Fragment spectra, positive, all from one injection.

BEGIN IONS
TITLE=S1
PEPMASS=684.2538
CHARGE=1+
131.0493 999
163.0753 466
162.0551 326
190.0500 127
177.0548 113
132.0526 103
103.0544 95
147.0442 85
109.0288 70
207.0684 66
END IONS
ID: By mass alone: 109.0288 C6H5O2+, 103.0544 C8H7+. Formula: undetermined. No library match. It comes off at 3.1 min.

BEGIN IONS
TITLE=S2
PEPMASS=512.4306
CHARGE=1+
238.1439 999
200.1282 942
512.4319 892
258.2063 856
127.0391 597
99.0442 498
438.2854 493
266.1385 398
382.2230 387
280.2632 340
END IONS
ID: Candidate ion formulas, none certain: C30H58NO5+ (score 0.36, explains 74%). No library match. It comes off at 5.6 min.

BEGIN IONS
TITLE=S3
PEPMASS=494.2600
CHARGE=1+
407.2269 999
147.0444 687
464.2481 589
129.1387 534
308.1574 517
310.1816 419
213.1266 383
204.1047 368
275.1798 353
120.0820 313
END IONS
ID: Mass differences fit CH2O to 464.2481. By mass alone: 129.1387 C7H17N2+. Formula: undetermined. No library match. It comes off at 1.8 min.

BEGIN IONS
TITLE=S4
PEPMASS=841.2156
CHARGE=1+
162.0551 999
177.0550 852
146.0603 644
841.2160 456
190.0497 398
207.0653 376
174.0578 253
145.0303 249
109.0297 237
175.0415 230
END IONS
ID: Formula: undetermined. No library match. It comes off at 3.2 min.

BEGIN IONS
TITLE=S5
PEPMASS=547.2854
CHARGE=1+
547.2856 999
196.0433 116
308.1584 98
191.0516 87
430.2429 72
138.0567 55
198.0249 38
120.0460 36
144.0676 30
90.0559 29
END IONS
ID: Formula: undetermined. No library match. It comes off at 1.7 min.

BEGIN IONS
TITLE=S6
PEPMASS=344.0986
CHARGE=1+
164.0344 999 C8H6NO3+ (loss of C6H12O6)
86.0966 378 C5H12N+
116.0707 336 C5H10NO2+
201.1236 245
89.0598 177 C4H9O2+
133.0860 133 C6H13O3+
165.0398 97
182.0446 94 C8H8NO4+ (loss of C6H10O5)
134.0969 93 C9H12N+
148.0392 74 C8H6NO2+ (loss of C6H12O7)
END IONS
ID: C14H18NO9+; most likely C14H17NO9 as [M+H]+. No structure assigned. Estimated probability 0.87. It comes off at 1.7 min.
Possible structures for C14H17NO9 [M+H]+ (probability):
DIBOA + O-Hex, O=C1C(OC2OC(CO)C(O)C(O)C2O)Oc2ccccc2N1O 0.22
O=C1C(OC2C(CO)OC(O)C(O)C2O)Oc2ccccc2N1O 0.07
not listed 0.71

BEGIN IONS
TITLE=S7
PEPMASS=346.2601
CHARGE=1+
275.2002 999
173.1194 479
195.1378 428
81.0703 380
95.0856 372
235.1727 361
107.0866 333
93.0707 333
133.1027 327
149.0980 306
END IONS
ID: By mass alone: 95.0856 C7H11+, 93.0707 C7H9+, 81.0703 C6H9+. Candidate ion formulas, none certain: C18H36NO5+ (score 0.26, explains 47%). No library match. It comes off at 3.6 min.

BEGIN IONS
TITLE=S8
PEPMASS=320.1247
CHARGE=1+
173.0923 999 C7H13N2O3+ (loss of C8H5NO2)
188.0707 987 C11H10NO2+ (loss of C4H8N2O3)
148.0604 418 C5H10NO4+ (loss of C10H8N2O)
102.0551 409 C4H8NO2+
120.0809 394 C8H10N+
146.0632 342
130.0669 298
205.0973 277 C11H13N2O2+ (loss of C4H5NO3)
88.0395 255 C3H6NO2+
274.1184 240 C14H16N3O3+ (loss of CH2O2)
END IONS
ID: Tentatively aspartyltryptophan, NC(CC(=O)O)C(=O)NC(Cc1c[nH]c2ccccc12)C(=O)O or a related isomer (C15H17N3O5, [M+H]+). Estimated probability 0.50. It comes off at 1.8 min.
Possible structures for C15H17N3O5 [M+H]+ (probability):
aspartyltryptophan, NC(CC(=O)O)C(=O)NC(Cc1c[nH]c2ccccc12)C(=O)O 0.28
NC(=O)CC(NC(Cc1c[nH]c2ccccc12)C(=O)O)C(=O)O 0.03
not listed 0.69

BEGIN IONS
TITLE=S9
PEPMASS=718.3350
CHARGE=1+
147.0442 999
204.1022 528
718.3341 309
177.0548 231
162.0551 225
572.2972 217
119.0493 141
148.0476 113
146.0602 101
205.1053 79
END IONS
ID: Candidate ion formulas, none certain: C40H52N3O5S2+ (score 0.33, explains 100%). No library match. It comes off at 3.1 min.

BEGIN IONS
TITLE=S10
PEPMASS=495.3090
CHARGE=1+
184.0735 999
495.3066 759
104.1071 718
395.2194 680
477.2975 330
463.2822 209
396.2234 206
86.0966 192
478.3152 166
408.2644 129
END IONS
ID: Mass differences fit H2O to 477.2975, CH4O to 463.2822. By mass alone: 104.1071 C5H14NO+, 86.0966 C5H12N+. Candidate ion formulas, none certain: C26H43N2O7+ (score 0.13, explains 81%). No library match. It comes off at 5.5 min.

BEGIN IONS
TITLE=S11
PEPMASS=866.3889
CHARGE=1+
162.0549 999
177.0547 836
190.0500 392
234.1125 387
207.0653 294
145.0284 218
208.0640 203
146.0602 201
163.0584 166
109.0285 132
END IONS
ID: Formula: undetermined. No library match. It comes off at 2.9 min.

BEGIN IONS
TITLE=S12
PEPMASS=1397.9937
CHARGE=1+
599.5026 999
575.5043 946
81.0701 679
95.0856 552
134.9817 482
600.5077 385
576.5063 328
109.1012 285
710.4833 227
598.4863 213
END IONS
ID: By mass alone: 109.1012 C8H13+, 95.0856 C7H11+, 81.0701 C6H9+. Formula: undetermined. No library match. It comes off at 7.0 min.

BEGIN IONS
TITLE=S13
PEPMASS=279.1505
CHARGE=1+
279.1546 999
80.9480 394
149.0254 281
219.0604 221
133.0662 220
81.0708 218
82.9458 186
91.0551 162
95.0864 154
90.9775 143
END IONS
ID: By mass alone: 95.0864 C7H11+, 91.0551 C7H7+, 81.0708 C6H9+. Formula: undetermined. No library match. It comes off at 4.6 min.

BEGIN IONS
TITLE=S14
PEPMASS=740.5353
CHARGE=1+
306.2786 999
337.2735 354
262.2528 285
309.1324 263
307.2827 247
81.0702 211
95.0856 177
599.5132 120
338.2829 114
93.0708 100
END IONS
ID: Mass differences fit C2H8NO4P to 599.5132. By mass alone: 95.0856 C7H11+, 93.0708 C7H9+, 81.0702 C6H9+. Formula: undetermined. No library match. It comes off at 7.0 min.

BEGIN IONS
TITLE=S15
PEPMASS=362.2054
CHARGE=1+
362.2054 999 precursor
267.1685 80 C12H24N2NaO3+ (loss of C5H5NO)
86.0966 60 C5H12N+
298.0226 52
138.0527 44 C5H9NNaO2+
146.1180 40 C7H16NO2+
249.1253 32
189.0872 31 C7H13N2O4+ (loss of C10H16NNa)
130.0879 31
263.1432 31
END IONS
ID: Best ion formula, uncertain: C17H29N3NaO4+. Estimated probability 0.59. It comes off at 2.0 min.

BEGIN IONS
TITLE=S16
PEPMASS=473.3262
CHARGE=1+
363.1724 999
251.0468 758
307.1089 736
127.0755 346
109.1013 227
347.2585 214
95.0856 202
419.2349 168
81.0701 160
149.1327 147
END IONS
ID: By mass alone: 149.1327 C11H17+, 109.1013 C8H13+, 95.0856 C7H11+, 81.0701 C6H9+. Formula: undetermined. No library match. It comes off at 5.8 min.

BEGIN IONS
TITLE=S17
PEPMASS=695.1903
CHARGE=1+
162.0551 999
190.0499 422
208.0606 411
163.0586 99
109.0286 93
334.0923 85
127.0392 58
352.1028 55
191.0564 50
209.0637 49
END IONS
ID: By mass alone: 127.0392 C6H7O3+, 109.0286 C6H5O2+. Formula: undetermined. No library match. It comes off at 2.2 min.

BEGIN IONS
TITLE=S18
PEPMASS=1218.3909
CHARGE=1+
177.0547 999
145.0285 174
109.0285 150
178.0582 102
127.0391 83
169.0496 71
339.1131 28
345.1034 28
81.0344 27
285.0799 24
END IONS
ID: By mass alone: 127.0391 C6H7O3+, 109.0285 C6H5O2+. Formula: undetermined. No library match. It comes off at 4.1 min.

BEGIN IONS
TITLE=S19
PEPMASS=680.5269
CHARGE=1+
551.5034 999 C35H67O4+ (loss of CH8NO4P)
552.5068 492
95.0857 254 C7H11+
81.0701 166 C6H9+
109.1014 154 C8H13+
401.2664 121 C18H42O7P+
169.0265 114 C4H10O5P+
83.0858 112 C6H11+
85.1015 112 C6H13+
123.1185 99
END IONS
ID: Best ion formula, uncertain: C36H75NO8P+. Estimated probability 0.67. It comes off at 6.9 min.
Possible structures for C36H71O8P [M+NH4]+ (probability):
CCCCCCCCCCCCCCCC(=O)OCC(COP(=O)(O)OC)OC(=O)CCCCCCCCCCCCCCC 0.30
not listed 0.70

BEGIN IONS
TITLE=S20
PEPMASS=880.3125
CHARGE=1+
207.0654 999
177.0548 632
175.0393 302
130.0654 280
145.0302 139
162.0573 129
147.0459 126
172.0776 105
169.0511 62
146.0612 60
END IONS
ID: By mass alone: 130.0654 C9H8N+. Formula: undetermined. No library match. It comes off at 3.8 min.

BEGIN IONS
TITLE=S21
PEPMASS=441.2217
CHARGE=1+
357.1814 999 C20H25N2O4+ (loss of CH8O4)
150.0916 387 C9H12NO+
405.2027 336 C21H29N2O6+ (loss of 2 H2O)
180.1022 285 C10H14NO2+
358.1850 271
120.0809 260 C8H10N+
177.0549 207 C10H9O3+
216.1230 204 C10H18NO4+
86.0966 165 C5H12N+
387.1993 161
END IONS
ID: C21H33N2O8+; most likely C21H32N2O8 as [M+H]+. No structure assigned. Estimated probability 0.78. It comes off at 2.3 min.
Possible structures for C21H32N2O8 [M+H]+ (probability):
COC(=O)C(Cc1ccccc1)NC(=O)C(NCC(=O)C(O)C(O)C(O)CO)C(C)C (in silico) 0.11
COC(=O)C(Cc1ccccc1)NC(=O)C(NCC1(O)OCC(O)C(O)C1O)C(C)C (in silico) 0.06
not listed 0.83

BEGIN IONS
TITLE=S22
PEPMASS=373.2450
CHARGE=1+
177.1275 999 C12H17O+ (loss of C5H16N4O4)
159.1170 442 C12H15+
86.0965 192 C5H12N+
91.0543 144 C7H7+
146.1177 138 C7H16NO2+
182.1289 124 C9H16N3O+ (loss of C8H17NO4)
127.0390 104 C6H7O3+
183.1133 103 C9H15N2O2+ (loss of C8H18N2O3)
85.0286 93 C4H5O2+
178.1309 87
END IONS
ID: Best ion formula, uncertain: C17H33N4O5+. Estimated probability 0.59. It comes off at 2.4 min.

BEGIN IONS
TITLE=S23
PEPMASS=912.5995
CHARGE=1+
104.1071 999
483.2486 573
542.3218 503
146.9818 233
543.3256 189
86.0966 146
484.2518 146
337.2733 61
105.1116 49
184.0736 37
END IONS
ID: By mass alone: 104.1071 C5H14NO+, 86.0966 C5H12N+. Formula: undetermined. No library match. It comes off at 5.0 min.

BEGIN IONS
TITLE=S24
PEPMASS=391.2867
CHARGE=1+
149.0236 999 C8H5O3+
277.2158 158 C18H29O2+ (loss of C6H10O2)
150.0270 117
167.0340 113 C8H7O4+
93.0699 66 C7H9+
81.0702 58 C6H9+
161.1328 57 C12H17+
231.1386 57 C15H19O2+ (loss of C9H20O2)
213.1292 56
105.0701 51 C8H9+
END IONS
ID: Best ion formula, uncertain: C24H39O4+. Estimated probability 0.86. It comes off at 3.4 min.

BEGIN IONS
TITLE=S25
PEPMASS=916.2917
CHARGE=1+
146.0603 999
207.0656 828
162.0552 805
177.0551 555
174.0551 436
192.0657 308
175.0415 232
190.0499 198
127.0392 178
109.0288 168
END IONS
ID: By mass alone: 127.0392 C6H7O3+, 109.0288 C6H5O2+. Formula: undetermined. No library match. It comes off at 3.4 min.

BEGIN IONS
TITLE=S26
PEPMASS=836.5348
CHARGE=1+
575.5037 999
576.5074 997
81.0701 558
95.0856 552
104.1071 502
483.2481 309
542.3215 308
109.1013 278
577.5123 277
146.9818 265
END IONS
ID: By mass alone: 109.1013 C8H13+, 104.1071 C5H14NO+, 95.0856 C7H11+, 81.0701 C6H9+. Formula: undetermined. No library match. It comes off at 5.1 min.

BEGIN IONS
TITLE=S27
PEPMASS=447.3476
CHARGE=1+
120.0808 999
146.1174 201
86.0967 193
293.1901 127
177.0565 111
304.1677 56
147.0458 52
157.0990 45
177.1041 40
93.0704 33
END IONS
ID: By mass alone: 120.0808 C8H10N+, 86.0967 C5H12N+. Formula: undetermined. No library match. It comes off at 3.1 min.

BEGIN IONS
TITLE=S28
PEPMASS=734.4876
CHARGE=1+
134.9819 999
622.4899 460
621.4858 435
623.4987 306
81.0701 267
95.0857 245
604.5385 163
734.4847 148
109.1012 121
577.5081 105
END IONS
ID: By mass alone: 109.1012 C8H13+, 95.0857 C7H11+, 81.0701 C6H9+. Formula: undetermined. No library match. It comes off at 6.0 min.

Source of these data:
Source: Zea mays
MS platform: Q-Exactive
Preparation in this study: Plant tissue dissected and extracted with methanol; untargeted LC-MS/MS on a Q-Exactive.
Material: corn plant tissue
Treatment: untreated control
Extract: methanol
Data set: Corn-Bacillus Interaction V
